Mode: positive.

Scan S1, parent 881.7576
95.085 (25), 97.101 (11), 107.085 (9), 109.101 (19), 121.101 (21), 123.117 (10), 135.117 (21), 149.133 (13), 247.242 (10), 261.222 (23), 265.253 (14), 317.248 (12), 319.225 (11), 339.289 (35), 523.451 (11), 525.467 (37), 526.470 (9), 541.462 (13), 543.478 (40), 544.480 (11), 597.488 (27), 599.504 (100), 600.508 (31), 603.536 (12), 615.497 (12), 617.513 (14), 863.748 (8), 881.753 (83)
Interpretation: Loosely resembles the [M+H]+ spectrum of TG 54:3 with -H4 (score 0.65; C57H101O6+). Fragments with one fitting formula: 149.133 C11H17+, 135.117 C10H15+, 123.117 C9H15+, 121.101 C9H13+, 109.101 C8H13+, 107.085 C8H11+, 97.101 C7H13+, 95.085 C7H11+. Observed at 25.4 min.

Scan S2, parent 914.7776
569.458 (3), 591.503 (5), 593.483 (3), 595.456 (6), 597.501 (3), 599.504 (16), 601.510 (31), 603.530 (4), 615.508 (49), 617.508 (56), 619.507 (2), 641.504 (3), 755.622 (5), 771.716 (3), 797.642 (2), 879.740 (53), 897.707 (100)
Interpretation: Composition C57H104NO7+; not identified further. This scan alone may not settle the call. Observed at 25.5 min.

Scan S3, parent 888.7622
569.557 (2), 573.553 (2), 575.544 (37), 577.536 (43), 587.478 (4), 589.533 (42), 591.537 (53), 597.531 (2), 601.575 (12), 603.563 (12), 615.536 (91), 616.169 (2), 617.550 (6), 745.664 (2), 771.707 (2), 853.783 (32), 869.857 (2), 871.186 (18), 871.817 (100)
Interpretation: Composition C55H102NO7+; not identified further. This scan alone may not settle the call. Observed at 25.5 min.

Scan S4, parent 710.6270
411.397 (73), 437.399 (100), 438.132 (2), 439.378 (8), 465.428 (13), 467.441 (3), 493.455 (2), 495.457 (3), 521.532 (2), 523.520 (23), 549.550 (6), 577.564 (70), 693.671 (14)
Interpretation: Composition C43H84NO6+; not identified further. This scan alone may not settle the call. Observed at 25.3 min.

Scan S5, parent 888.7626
569.518 (3), 575.499 (16), 577.515 (15), 589.501 (100, C34H69O7+), 590.199 (2), 591.460 (39, C36H63O6+), 601.521 (23, C39H69O4+), 603.518 (43, C35H71O7+), 615.484 (59, C38H65NO5+•), 617.469 (4), 853.716 (5), 871.081 (9), 871.711 (94)
Interpretation: Composition C55H102NO7+; not identified further. This scan alone may not settle the call. Confidence 0.91. Observed at 25.3 min.

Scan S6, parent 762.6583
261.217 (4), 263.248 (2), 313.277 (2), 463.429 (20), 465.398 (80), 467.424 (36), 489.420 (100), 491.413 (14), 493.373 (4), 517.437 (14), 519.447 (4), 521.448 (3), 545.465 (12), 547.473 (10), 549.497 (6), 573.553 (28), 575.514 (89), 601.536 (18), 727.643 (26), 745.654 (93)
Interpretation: Ion formula probably C47H88NO6+. Observed at 25.4 min.

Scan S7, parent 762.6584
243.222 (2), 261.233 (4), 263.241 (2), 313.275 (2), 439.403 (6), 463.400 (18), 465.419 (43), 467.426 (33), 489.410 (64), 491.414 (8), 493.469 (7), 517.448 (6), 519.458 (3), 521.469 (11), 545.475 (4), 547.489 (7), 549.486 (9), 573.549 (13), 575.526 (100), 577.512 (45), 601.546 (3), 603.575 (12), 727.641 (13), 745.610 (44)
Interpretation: Ion formula probably C47H88NO6+. Observed at 25.6 min.

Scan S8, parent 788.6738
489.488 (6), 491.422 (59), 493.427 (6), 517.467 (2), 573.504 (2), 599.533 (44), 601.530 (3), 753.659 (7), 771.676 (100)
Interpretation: Ion formula probably C49H90NO6+. Observed at 25.4 min.

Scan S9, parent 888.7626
91.053 (8, C7H7+), 93.069 (9, C7H9+), 95.085 (42, C7H11+), 97.101 (10, C7H13+), 107.085 (13, C8H11+), 109.101 (20, C8H13+), 121.101 (22, C9H13+), 123.116 (15, C9H15+), 133.101 (11, C10H13+), 135.117 (36, C10H15+), 153.127 (8, C10H17O+), 161.132 (9, C12H17+), 184.073 (28, C9H12O4+•), 251.201 (12, C16H27O2+), 265.252 (15, C18H33O+), 277.217 (9, C18H29O2+), 279.231 (10, C18H31O2+), 339.291 (10, C24H37N+•), 575.503 (48, C37H67O4+), 577.519 (24, C37H69O4+), 589.482 (100, C37H65O5+), 591.499 (42, C37H67O5+), 601.519 (27, C39H69O4+), 603.535 (60, C39H71O4+), 615.497 (49, C39H67O5+), 869.617 (19), 870.617 (30), 871.612 (11)
Interpretation: Ion formula probably C55H102NO7+. Observed at 25.3 min.

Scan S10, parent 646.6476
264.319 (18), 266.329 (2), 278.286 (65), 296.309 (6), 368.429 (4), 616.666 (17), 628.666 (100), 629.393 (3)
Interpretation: Composition C43H84NO2+; not identified further. This scan alone may not settle the call. Much of the strong signal is not assigned to this ion. Observed at 25.4 min.

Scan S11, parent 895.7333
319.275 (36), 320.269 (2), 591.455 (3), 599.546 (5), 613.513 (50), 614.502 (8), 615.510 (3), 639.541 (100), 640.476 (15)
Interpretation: Ion formula probably C55H100NaO7+. Another ion of the same compound would help confirm this. Observed at 25.7 min.

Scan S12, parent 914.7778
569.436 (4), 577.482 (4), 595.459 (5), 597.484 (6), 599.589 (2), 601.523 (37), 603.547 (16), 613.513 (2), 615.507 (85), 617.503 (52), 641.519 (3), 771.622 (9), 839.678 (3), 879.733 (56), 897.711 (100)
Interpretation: Composition C57H104NO7+; not identified further. This scan alone may not settle the call. Observed at 25.6 min.

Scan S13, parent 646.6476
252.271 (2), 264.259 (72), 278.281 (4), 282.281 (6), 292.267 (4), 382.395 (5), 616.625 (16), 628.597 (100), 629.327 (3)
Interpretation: Composition C43H84NO2+; not identified further. This scan alone may not settle the call. Much of the strong signal is not assigned to this ion. Observed at 25.5 min.

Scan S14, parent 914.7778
91.054 (23, C7H7+), 93.070 (32, C7H9+), 95.085 (70, C7H11+), 97.101 (18, C7H13+), 105.070 (26, C8H9+), 107.085 (37, C8H11+), 109.101 (72, C8H13+), 117.070 (20, C9H9+), 121.101 (50, C9H13+), 123.117 (35, C9H15+), 131.085 (25, C10H11+), 133.101 (25, C10H13+), 135.117 (56, C10H15+), 145.101 (19, C11H13+), 149.132 (24, C11H17+), 159.116 (17, C12H15+), 161.133 (21, C12H17+), 163.148 (17, C12H19+), 261.222 (37, C18H29O+), 263.237 (20, C18H31O+), 265.252 (27, C18H33O+), 279.231 (38, C18H31O2+), 339.289 (18, C21H39O3+), 601.519 (100, C39H69O4+), 603.535 (28, C39H71O4+), 615.498 (74, C39H67O5+), 617.514 (57, C39H69O5+), 896.765 (18)
Interpretation: Ion formula probably C57H104NO7+. Observed at 25.6 min.

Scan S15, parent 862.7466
93.070 (6, C7H9+), 95.085 (20, C7H11+), 97.101 (6, C7H13+), 99.080 (10, C6H11O+), 107.085 (6, C8H11+), 109.101 (15, C8H13+), 121.101 (10, C9H13+), 123.117 (9, C9H15+), 133.101 (4, C10H13+), 135.117 (29, C10H15+), 137.096 (5, C9H13O+), 137.132 (6, C10H17+), 149.132 (5, C11H17+), 153.127 (7, C10H17O+), 217.195 (5, C16H25+), 233.190 (4), 239.237 (8, C16H31O+), 251.201 (14, C16H27O2+), 265.252 (10, C18H33O+), 313.273 (6, C19H37O3+), 549.486 (6, C35H65O4+), 551.504 (9, C35H67O4+), 563.467 (51, C35H63O5+), 565.482 (18, C35H65O5+), 575.503 (28, C37H67O4+), 577.518 (100, C37H69O4+), 589.482 (77, C37H65O5+), 591.498 (8, C37H67O5+)
Interpretation: Ion formula probably C53H100NO7+. Observed at 25.3 min.

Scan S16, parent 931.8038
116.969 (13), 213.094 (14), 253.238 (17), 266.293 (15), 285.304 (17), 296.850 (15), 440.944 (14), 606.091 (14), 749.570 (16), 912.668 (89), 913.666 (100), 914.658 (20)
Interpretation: Composition C57H107N2O7+; not identified further. Another ion of the same compound would help confirm this. Observed at 25.6 min.

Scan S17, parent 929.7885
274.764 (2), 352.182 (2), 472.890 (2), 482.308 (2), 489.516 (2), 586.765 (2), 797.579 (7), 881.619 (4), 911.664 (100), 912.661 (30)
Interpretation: Composition C57H105N2O7+; not identified further. Another ion of the same compound would help confirm this. Observed at 25.5 min.

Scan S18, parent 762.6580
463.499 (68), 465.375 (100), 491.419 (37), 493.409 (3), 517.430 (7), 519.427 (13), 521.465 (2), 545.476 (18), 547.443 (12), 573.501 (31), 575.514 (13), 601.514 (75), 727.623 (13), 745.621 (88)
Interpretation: Ion formula probably C47H88NO6+. Observed at 25.3 min.

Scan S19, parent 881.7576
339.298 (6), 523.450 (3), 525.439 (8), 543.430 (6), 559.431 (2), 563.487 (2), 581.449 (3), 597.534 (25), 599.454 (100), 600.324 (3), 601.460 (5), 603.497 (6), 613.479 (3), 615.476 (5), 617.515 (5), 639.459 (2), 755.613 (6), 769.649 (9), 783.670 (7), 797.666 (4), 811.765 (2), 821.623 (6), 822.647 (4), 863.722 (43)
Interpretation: Ion formula probably C57H101O6+. Much of the strong signal is not assigned to this ion. Observed at 25.4 min.

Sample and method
Source: Homo sapiens
Preparation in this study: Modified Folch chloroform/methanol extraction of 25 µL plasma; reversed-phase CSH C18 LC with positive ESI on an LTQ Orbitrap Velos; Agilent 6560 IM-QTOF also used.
Material: plasma
Method: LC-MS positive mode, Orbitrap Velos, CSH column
Extract: modified Folch chloroform/methanol
Study: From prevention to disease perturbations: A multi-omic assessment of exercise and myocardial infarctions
